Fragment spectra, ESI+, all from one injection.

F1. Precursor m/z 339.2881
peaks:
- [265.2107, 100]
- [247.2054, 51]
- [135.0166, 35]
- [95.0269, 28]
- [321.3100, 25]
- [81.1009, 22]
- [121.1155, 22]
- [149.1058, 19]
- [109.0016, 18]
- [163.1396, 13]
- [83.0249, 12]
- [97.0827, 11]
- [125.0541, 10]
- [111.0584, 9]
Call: Composition C21H39O3+; not identified further. A better scan would help confirm this. Elutes at 2844 s.

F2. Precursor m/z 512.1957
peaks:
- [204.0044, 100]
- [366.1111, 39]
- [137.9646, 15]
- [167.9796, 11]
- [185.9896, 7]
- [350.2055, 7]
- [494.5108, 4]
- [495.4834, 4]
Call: [M+H-H2O]+ of C20H35NO15; a weak lead is globo-H, CC(=O)NC1C(O)OC(CO)C(O)C1OC1OC(CO)C(O)C(O)C1OC1OC(C)C(O)C(O)C1O or something close to it. Likely class: Organooxygen compounds. A better scan would help confirm this. Estimated probability 0.52. Elutes at 2819 s.
Chance of each structure for C20H35NO15 [M+H-H2O]+: globo-H, CC(=O)NC1C(O)OC(CO)C(O)C1OC1OC(CO)C(O)C(O)C1OC1OC(C)C(O)C(O)C1O, p=28%; Glycan Le-X Trisaccharide, CC(=O)NC1C(O)OC(CO)C(OC2OC(CO)C(O)C(O)C2O)C1OC1OC(C)C(O)C(O)C1O, p=7%; Glycan Le-A Trisaccharide, CC(=O)NC1C(O)OC(CO)C(OC2OC(C)C(O)C(O)C2O)C1OC1OC(CO)C(O)C(O)C1O, p=5%; not listed, p=60%

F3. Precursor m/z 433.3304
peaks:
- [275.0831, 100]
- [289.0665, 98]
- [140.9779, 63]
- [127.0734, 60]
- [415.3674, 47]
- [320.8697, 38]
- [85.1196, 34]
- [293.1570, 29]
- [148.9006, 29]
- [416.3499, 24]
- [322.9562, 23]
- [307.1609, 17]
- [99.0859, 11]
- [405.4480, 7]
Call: Ion formula probably C27H45O4+. A better scan would help confirm this. Some main peaks are unassigned, so the spectrum may be mixed. Elutes at 2835 s.

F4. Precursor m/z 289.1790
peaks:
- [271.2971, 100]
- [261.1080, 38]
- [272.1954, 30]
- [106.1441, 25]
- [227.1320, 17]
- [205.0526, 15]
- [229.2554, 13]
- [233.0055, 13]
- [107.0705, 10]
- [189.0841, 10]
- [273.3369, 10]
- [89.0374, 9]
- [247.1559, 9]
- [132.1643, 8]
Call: Ion formula probably C18H25O3+. A better scan would help confirm this. Some main peaks are unassigned, so the spectrum may be mixed. Elutes at 2833 s.

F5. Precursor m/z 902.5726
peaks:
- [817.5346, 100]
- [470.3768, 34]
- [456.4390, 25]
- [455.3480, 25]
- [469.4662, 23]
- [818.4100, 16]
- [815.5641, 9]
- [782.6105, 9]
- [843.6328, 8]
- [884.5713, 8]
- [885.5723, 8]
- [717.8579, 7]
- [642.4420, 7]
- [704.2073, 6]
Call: Ion formula probably C47H85NO13P+. Another ion of the same compound would help confirm this. Elutes at 2832 s.

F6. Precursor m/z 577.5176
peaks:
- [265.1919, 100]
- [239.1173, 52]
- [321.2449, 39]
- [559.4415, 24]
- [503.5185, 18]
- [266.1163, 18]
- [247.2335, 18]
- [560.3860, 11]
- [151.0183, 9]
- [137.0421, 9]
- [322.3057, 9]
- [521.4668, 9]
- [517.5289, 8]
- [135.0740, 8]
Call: Ion formula probably C37H69O4+. A better scan would help confirm this. Elutes at 2849 s.

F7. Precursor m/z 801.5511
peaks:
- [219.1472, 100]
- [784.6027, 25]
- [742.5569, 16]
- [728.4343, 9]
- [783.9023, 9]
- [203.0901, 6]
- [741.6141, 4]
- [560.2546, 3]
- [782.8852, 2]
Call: Ion formula probably C48H73N4O6+. Another ion of the same compound would help confirm this. Elutes at 2840 s.

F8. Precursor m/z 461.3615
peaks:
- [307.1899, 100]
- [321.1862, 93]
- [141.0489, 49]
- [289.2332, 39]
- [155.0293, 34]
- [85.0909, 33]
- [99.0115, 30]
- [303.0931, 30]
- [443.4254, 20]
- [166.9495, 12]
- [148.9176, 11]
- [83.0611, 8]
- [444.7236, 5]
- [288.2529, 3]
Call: Ion formula probably C29H49O4+. Some main peaks are unassigned, so the spectrum may be mixed. Elutes at 2815 s.

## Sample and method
Source: Homo sapiens
MS platform: LTQ Orbitrap Velos
Method: lipidomics, positive mode
Treatment: MERS-CoV delta4b mutant infection
Material: Calu-3 2B4 cells
Time: 24 hours
Study: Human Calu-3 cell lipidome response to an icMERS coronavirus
